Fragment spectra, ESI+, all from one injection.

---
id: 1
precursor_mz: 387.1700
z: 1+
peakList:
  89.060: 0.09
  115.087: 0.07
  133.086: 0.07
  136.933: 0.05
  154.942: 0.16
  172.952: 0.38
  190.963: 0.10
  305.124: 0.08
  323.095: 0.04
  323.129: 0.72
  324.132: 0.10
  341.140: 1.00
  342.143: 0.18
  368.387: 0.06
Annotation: Low-mass fragments fit 115.087 C5H11N2O+, 89.060 C4H9O2+. Elutes at 293 s.

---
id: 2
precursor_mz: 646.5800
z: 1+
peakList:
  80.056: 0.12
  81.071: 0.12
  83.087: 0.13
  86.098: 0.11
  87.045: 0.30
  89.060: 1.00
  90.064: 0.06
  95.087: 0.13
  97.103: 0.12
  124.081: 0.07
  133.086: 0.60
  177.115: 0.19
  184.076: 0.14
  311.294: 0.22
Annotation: Low-mass fragments fit 97.103 C7H13+, 95.087 C7H11+, 89.060 C4H9O2+, 87.045 C4H7O2+, 86.098 C5H12N+, 83.087 C6H11+, 81.071 C6H9+. Possible markers: 89.060 (polyethylene glycol unit). Elutes at 315 s.

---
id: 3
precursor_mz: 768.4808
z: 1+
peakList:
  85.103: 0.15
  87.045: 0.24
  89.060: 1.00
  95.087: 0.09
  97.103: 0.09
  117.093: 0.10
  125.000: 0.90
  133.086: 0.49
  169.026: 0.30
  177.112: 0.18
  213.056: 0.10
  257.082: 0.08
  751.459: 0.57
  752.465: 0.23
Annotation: Precursor loses NH3 to 751.459. Low-mass fragments fit 117.093 C6H13O2+, 97.103 C7H13+, 95.087 C7H11+, 89.060 C4H9O2+, 87.045 C4H7O2+, 85.103 C6H13+. Possible markers: 89.060 (polyethylene glycol unit). Elutes at 310 s.

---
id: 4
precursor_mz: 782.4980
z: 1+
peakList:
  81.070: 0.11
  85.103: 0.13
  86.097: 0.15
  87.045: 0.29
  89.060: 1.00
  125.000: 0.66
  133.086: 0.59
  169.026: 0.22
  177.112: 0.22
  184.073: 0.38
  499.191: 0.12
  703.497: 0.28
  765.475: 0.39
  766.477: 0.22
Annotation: Precursor loses NH3 to 765.475. Low-mass fragments fit 89.060 C4H9O2+, 87.045 C4H7O2+, 86.097 C5H12N+, 85.103 C6H13+, 81.070 C6H9+. Possible markers: 89.060 (polyethylene glycol unit). Elutes at 321 s.

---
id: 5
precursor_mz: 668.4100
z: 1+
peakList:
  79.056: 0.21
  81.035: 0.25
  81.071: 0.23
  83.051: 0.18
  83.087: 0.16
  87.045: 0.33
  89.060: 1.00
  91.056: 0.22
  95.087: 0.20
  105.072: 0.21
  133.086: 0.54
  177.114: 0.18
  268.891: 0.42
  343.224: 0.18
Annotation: Low-mass fragments fit 95.087 C7H11+, 91.056 C7H7+, 89.060 C4H9O2+, 87.045 C4H7O2+, 83.087 C6H11+, 83.051 C5H7O+, 81.071 C6H9+, 81.035 C5H5O+, 79.056 C6H7+. Possible markers: 91.056 (benzyl or tropylium), 89.060 (polyethylene glycol unit). Elutes at 301 s.

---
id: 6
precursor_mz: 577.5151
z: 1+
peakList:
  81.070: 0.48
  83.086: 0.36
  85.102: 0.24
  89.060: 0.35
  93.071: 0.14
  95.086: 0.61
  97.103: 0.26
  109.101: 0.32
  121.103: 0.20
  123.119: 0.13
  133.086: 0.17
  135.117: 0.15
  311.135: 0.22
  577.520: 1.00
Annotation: C37H69O4+; most likely C37H70O5 as [M+H-H2O]+. No structure assigned. Likely class: Glycerolipids. (p = 0.71). Elutes at 318 s.
Annotated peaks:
81.070 = C6H9+
83.086 = C6H11+
85.102 = C6H13+
93.071 = C7H9+
95.086 = C7H11+
97.103 = C7H13+
109.101 = C8H13+
121.103 = C9H13+
135.117 = C10H15+
577.520 = precursor

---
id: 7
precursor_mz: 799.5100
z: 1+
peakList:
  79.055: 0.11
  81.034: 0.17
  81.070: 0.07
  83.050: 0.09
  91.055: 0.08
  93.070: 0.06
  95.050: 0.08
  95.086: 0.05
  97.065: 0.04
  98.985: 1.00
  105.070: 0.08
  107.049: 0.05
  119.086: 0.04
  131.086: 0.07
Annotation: Low-mass fragments fit 131.086 C10H11+, 105.070 C8H9+, 93.070 C7H9+, 91.055 C7H7+, 81.070 C6H9+, 79.055 C6H7+. Elutes at 291 s.

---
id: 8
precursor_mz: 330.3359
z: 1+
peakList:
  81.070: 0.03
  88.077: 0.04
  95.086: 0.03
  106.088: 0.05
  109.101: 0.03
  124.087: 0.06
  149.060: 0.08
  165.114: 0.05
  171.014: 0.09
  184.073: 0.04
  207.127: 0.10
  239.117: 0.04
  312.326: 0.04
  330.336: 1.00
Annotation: Precursor loses H2O to 312.326. Low-mass fragments fit 109.101 C8H13+, 106.088 C4H12NO2+, 95.086 C7H11+, 88.077 C4H10NO+, 81.070 C6H9+. Elutes at 318 s.

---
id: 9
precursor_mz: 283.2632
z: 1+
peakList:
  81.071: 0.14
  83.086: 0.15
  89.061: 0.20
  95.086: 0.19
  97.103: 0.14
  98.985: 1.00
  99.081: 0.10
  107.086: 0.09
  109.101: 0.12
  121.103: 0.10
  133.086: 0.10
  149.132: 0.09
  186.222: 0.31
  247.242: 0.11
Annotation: Ion formula C18H35O2+; adduct and structure open. Some main peaks are unassigned, so the spectrum may be mixed. Elutes at 276 s.

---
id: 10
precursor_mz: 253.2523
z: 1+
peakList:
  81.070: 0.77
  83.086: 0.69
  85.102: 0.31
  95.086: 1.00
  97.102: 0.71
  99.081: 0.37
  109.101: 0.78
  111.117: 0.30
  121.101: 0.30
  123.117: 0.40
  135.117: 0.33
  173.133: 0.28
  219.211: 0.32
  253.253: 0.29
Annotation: Ion formula C17H33O+; adduct and structure open. This scan alone may not settle the call. (p = 0.95). Elutes at 326 s.
Annotated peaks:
81.070 = C6H9+
83.086 = C6H11+
85.102 = C6H13+
95.086 = C7H11+
97.102 = C7H13+
99.081 = C6H11O+
109.101 = C8H13+
111.117 = C8H15+
121.101 = C9H13+
123.117 = C9H15+
135.117 = C10H15+
219.211 = C16H27+ loss of CH6O
253.253 = precursor

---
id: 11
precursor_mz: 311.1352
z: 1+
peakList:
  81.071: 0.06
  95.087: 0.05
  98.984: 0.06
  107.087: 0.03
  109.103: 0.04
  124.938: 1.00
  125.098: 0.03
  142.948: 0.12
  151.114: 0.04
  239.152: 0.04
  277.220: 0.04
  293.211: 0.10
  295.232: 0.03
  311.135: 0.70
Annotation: Low-mass fragments fit 95.087 C7H11+, 81.071 C6H9+. Elutes at 300 s.

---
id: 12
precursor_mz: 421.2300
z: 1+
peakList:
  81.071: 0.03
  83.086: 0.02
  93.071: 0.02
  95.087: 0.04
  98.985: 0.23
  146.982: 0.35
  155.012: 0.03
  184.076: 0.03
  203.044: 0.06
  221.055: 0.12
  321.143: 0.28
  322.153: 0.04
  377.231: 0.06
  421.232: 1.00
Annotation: [M+Na]+ of C18H39O7P, probably Tri(butoxyethyl)phosphate, CCCCOCCOP(=O)(OCCOCCCC)OCCOCCCC. Likely class: Organic phosphoric acids and derivatives. (p = 0.81). Elutes at 317 s.
Annotated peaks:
81.071 = C6H9+
83.086 = C6H11+
93.071 = C7H9+
95.087 = C7H11+
146.982 = C2H5NaO4P+
203.044 = C6H13NaO4P+
221.055 = C6H15NaO5P+
321.143 = C12H27NaO6P+
421.232 = precursor
Possible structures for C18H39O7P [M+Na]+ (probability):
Tri(butoxyethyl)phosphate, CCCCOCCOP(=O)(OCCOCCCC)OCCOCCCC 0.81
tris[2-(2-methylpropoxy)ethyl] phosphate, CC(C)COCCOP(=O)(OCCOCC(C)C)OCCOCC(C)C 0.03
none of these 0.16

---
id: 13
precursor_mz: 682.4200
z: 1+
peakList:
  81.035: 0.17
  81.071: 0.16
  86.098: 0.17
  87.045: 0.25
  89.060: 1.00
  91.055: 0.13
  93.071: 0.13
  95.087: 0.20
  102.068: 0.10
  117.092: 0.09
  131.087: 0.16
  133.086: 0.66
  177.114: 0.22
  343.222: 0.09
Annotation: Best ion formula, uncertain: C29H64NO16+. This spectrum alone may not be enough to confirm it. (p = 0.62). Elutes at 307 s.
Annotated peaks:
81.035 = C5H5O+
81.071 = C6H9+
87.045 = C4H7O2+
89.060 = C4H9O2+
91.055 = C7H7+
93.071 = C7H9+
95.087 = C7H11+
117.092 = C6H13O2+
131.087 = C10H11+
133.086 = C6H13O3+

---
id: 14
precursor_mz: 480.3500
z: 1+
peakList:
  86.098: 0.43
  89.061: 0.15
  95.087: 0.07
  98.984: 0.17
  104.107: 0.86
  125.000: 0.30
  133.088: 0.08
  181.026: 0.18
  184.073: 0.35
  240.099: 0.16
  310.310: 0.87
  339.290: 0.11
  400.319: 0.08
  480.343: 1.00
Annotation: Low-mass fragments fit 104.107 C5H14NO+, 95.087 C7H11+, 89.061 C4H9O2+, 86.098 C5H12N+. Possible markers: 104.107 (choline), 89.061 (polyethylene glycol unit). Formula candidates: C24H50NO8+, score 0.09. Elutes at 316 s.

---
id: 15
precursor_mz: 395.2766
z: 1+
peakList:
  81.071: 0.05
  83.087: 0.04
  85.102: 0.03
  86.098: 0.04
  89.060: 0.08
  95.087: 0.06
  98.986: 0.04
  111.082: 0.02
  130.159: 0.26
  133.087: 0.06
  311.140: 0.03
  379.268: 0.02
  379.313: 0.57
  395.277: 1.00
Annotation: Low-mass fragments fit 130.159 C8H20N+, 95.087 C7H11+, 89.060 C4H9O2+, 86.098 C5H12N+, 85.102 C6H13+, 83.087 C6H11+, 81.071 C6H9+. Elutes at 310 s.

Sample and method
MS platform: Q Exactive
Run type: blank
Title: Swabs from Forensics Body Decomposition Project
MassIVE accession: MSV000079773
